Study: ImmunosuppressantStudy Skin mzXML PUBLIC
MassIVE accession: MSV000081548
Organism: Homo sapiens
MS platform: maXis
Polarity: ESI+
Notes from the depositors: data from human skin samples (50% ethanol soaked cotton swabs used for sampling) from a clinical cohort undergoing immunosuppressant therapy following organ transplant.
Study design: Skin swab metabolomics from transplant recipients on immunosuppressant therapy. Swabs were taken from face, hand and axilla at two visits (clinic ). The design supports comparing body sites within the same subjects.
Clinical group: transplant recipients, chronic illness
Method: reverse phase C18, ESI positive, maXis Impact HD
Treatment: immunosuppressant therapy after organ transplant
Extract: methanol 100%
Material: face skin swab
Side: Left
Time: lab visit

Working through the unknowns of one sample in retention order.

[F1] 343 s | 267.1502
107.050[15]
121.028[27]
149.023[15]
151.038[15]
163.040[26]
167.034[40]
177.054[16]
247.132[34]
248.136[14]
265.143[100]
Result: Likely calcium adduct ion: CaC13H25NO2+. Confidence 0.59.

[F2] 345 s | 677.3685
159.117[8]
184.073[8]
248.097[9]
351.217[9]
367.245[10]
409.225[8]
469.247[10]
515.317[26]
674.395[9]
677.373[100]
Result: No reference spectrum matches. No formula scored well. Neutral losses: C6H10O5 to 515.317. Fragments with one fitting formula: 159.117 C12H15+.

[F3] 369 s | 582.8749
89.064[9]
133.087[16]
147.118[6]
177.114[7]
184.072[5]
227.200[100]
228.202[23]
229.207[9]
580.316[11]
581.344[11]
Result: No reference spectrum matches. No formula scored well. Fragments with one fitting formula: 147.118 C11H15+.

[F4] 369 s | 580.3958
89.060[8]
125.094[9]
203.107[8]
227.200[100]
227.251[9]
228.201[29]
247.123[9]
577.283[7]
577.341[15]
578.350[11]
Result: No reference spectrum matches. No formula scored well. Fragments with one fitting formula: 89.060 C4H9O2+.

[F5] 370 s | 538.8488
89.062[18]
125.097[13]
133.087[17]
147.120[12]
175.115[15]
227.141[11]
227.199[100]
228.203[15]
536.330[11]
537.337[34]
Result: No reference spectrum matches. No formula scored well.

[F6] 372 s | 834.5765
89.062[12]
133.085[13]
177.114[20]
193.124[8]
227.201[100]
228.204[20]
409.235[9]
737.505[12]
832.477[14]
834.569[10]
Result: Likely CCCCCCCCCCCC(=O)OCCOCCOCCOCCOCCOCCOCCOCCOCCOCCOCCOCCOCCOCCO or a close isomer (C40H80O16, [M+NH4]+). Likely class: Fatty Acyls. A better scan would help confirm this. Confidence 0.71.
Possible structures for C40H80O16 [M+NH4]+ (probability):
0.71 CCCCCCCCCCCC(=O)OCCOCCOCCOCCOCCOCCOCCOCCOCCOCCOCCOCCOCCOCCO
0.29 none of these
Fragment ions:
227.201: C14H27O2+
737.505: C38H73O13+
834.569: C40H84NO16+ (precursor)

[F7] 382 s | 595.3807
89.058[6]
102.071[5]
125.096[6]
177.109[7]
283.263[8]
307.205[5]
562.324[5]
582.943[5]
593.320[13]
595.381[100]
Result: The ion is C31H56NaO9+. This ion alone may not settle the call.

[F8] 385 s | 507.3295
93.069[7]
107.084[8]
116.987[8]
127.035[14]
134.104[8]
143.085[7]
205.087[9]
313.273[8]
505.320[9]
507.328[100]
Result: The ion is C27H48NaO7+. This ion alone may not settle the call.
